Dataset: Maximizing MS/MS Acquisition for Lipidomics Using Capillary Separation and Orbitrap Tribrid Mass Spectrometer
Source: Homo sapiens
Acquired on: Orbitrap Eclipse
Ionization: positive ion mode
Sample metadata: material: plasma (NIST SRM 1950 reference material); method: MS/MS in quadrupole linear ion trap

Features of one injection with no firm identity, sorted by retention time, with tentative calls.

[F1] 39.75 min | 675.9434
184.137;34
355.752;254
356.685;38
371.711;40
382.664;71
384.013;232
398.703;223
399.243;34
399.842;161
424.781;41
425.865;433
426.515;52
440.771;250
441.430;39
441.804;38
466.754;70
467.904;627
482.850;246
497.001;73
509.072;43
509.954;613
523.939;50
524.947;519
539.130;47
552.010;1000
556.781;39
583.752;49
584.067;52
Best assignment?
Likely inorganic or metal-containing ion.

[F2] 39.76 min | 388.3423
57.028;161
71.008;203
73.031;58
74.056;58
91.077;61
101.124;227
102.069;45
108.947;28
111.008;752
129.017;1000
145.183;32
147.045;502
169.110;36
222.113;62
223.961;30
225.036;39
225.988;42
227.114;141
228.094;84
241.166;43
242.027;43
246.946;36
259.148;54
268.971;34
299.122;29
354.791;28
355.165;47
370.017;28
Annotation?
Best ion formula, uncertain: C22H46NO4+.

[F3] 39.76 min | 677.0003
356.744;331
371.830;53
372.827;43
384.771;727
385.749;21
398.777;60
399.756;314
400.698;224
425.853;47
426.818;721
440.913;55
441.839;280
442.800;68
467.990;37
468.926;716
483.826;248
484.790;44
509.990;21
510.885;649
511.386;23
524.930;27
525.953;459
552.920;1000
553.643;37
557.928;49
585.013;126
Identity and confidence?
Likely inorganic or metal-containing ion.

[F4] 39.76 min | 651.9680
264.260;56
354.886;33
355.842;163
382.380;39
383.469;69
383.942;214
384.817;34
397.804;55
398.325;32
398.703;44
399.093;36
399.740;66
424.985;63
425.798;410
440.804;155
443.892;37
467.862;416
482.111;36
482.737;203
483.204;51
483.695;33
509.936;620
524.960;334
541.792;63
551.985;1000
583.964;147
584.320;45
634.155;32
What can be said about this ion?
Likely inorganic or metal-containing ion.

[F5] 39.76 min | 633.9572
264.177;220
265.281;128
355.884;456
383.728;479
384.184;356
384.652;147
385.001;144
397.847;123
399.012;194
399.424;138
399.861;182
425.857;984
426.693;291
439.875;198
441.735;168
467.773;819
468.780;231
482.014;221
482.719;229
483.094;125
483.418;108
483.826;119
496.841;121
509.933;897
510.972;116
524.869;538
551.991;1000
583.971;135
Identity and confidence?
Likely inorganic or metal-containing ion.

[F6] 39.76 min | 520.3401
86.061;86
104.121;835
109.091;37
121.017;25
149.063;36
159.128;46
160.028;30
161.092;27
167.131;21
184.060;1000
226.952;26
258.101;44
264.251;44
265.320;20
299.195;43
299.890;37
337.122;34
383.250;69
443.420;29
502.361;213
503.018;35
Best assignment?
Best ion formula, uncertain: C26H51NO7P+. A better scan would help confirm this.

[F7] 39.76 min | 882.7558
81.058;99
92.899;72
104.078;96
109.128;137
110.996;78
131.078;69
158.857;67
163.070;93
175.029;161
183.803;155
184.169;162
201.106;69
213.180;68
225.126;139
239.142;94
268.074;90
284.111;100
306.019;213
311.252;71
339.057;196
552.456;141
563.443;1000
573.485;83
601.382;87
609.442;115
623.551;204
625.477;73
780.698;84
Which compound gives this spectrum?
Best ion formula, uncertain: C56H100NO6+. Some main peaks are unassigned, so the spectrum may be mixed.

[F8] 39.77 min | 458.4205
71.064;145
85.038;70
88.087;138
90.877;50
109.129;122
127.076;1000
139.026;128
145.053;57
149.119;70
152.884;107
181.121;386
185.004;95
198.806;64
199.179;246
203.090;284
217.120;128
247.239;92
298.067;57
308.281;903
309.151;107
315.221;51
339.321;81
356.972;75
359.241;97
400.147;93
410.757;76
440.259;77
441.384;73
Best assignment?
Best ion formula, uncertain: C27H56NO4+.

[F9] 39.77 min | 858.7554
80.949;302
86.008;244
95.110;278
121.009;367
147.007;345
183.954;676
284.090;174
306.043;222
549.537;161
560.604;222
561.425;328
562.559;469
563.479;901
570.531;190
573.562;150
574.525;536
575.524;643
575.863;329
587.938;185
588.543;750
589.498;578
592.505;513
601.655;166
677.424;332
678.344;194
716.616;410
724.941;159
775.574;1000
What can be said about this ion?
Best ion formula, uncertain: C54H100NO6+. Some main peaks are unassigned, so the spectrum may be mixed.

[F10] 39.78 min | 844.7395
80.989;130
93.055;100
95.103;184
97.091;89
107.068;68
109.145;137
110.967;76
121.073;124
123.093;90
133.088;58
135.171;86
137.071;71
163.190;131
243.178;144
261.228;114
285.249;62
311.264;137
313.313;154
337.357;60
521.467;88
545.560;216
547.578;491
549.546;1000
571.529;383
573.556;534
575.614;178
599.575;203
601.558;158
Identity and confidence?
Composition C53H98NO6+; not identified further.

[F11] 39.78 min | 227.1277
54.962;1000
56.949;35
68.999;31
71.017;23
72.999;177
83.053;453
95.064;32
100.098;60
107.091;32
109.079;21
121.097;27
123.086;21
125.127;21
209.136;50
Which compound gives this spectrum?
Composition C12H19O4+; not identified further. A better scan would help confirm this. Some main peaks are unassigned, so the spectrum may be mixed.

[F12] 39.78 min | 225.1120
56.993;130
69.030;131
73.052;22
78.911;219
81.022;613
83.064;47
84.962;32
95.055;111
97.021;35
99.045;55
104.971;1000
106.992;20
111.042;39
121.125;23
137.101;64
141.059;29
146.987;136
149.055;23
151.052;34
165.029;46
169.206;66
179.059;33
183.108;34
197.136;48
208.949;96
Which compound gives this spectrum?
Composition C12H17O4+; not identified further. A better scan would help confirm this.

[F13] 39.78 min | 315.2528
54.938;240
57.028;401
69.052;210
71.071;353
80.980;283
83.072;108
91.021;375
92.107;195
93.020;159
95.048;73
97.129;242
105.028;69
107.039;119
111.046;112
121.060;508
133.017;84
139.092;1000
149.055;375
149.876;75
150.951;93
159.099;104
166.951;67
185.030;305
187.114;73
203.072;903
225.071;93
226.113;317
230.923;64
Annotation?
Composition C18H35O4+; not identified further. A better scan would help confirm this. Some main peaks are unassigned, so the spectrum may be mixed.

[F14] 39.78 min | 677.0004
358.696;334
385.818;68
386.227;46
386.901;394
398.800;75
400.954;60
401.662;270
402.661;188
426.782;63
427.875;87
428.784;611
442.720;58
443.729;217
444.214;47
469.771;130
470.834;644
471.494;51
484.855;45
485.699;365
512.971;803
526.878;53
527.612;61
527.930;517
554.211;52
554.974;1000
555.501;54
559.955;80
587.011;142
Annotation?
Likely inorganic or metal-containing ion.

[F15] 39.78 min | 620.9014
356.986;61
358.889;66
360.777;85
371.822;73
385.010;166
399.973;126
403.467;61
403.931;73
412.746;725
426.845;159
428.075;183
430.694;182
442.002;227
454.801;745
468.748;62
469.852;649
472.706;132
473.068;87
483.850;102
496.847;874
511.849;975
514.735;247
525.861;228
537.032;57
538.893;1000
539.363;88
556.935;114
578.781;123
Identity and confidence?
Likely inorganic or metal-containing ion.

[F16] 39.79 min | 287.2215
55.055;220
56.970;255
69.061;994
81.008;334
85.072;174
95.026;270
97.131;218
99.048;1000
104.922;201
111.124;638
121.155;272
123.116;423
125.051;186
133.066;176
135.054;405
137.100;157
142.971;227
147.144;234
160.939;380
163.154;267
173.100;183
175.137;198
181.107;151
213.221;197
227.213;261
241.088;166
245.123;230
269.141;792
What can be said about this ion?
Losses from the precursor: C2H2O3 to 213.221. Formula: undetermined. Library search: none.

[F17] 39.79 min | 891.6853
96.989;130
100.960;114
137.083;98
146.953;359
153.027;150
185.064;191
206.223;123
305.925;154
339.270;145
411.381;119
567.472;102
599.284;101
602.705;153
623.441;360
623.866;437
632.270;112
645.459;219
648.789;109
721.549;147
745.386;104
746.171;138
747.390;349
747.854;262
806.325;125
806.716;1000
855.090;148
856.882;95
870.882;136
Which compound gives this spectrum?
Best ion formula, uncertain: C55H96KO6+. This ion alone may not settle the call.

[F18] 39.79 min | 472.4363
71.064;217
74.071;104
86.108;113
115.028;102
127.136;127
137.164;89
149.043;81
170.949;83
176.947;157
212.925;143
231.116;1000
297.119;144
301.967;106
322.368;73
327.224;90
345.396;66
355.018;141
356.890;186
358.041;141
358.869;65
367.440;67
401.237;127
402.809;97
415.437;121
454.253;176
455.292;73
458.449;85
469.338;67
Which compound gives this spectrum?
Best ion formula, uncertain: C28H58NO4+.

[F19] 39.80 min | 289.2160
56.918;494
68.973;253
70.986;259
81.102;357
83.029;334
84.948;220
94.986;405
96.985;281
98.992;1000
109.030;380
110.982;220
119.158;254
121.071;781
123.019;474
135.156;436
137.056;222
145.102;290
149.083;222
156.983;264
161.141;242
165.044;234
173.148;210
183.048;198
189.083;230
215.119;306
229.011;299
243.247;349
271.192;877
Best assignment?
Best ion formula, uncertain: C19H29O2+. Some main peaks are unassigned, so the spectrum may be mixed.
